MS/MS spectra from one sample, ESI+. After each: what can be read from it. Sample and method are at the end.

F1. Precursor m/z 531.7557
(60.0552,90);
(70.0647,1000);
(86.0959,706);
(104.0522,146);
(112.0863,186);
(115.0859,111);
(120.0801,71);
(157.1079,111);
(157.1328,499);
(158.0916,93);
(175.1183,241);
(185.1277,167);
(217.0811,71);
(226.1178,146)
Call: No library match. Formula: undetermined. By mass alone: 158.0916 C6H12N3O2+, 157.1328 C8H17N2O+, 120.0801 C8H10N+, 115.0859 C5H11N2O+, 112.0863 C5H10N3+, 86.0959 C5H12N+, 70.0647 C4H8N+. RT 10.0 min.

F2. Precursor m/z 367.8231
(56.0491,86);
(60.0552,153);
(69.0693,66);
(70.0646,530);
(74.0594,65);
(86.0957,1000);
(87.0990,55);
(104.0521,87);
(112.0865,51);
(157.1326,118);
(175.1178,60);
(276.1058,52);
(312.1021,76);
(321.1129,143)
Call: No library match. Formula: undetermined. By mass alone: 157.1326 C8H17N2O+, 112.0865 C5H10N3+, 86.0957 C5H12N+, 74.0594 C3H8NO+, 70.0646 C4H8N+, 69.0693 C5H9+, 56.0491 C3H6N+. RT 10.0 min.

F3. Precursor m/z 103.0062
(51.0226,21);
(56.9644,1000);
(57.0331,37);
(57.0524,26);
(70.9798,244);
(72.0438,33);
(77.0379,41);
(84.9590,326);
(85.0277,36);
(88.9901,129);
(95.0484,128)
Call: Reads as inorganic or metal-containing ion. Estimated probability 0.80. RT 10.0 min.

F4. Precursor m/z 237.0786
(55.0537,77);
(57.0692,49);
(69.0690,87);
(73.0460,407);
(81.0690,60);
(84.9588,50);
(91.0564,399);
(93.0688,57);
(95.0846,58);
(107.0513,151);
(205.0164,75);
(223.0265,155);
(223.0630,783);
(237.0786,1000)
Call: Reads as siloxane background ion. Estimated probability 0.95. RT 10.0 min.

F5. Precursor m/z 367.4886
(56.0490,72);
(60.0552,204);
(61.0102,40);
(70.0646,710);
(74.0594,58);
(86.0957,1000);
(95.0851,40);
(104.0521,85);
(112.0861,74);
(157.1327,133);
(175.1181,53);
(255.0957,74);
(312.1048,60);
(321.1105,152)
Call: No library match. Formula: undetermined. By mass alone: 157.1327 C8H17N2O+, 112.0861 C5H10N3+, 86.0957 C5H12N+, 74.0594 C3H8NO+, 70.0646 C4H8N+, 56.0490 C3H6N+. RT 10.0 min.

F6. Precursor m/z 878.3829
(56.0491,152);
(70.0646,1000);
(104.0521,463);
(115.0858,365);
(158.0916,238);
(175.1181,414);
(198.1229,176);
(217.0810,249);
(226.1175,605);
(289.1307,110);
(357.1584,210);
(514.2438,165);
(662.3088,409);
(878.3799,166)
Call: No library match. Formula: undetermined. By mass alone: 158.0916 C6H12N3O2+, 115.0858 C5H11N2O+, 70.0646 C4H8N+, 56.0491 C3H6N+. RT 10.0 min.

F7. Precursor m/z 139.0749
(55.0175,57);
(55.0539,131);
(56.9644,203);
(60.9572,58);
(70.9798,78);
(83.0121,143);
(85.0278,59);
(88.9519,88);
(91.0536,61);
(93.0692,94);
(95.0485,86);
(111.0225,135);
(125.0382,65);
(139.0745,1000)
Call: Tentative composition C8H11O2+. This spectrum alone may not be enough to confirm it. Estimated probability 0.82. RT 10.0 min.
Peak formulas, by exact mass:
  139.0745 precursor
  95.0485 C6H7O+ loss of C2H4O
  93.0692 C7H9+ loss of CH2O2
  91.0536 C7H7+ loss of CH4O2
  85.0278 C4H5O2+ loss of C4H6
  83.0121 C4H3O2+ loss of C4H8
  55.0539 C4H7+ loss of C4H4O2
  55.0175 C3H3O+ loss of C5H8O

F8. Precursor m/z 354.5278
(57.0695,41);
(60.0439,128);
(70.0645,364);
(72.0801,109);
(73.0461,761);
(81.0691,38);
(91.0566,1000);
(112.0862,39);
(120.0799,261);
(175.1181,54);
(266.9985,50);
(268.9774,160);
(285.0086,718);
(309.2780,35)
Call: Reads as siloxane background ion. Estimated probability 0.95. RT 10.0 min.

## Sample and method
Organism or sample type: Homo sapiens
MS platform: Orbitrap Fusion Lumos
Extract: cold ethanol protein precipitation
Material: plasma (NIST RM 8231 suite)
Group: suite 3 material C
Method: C18 HSS T3, positive mode
Project: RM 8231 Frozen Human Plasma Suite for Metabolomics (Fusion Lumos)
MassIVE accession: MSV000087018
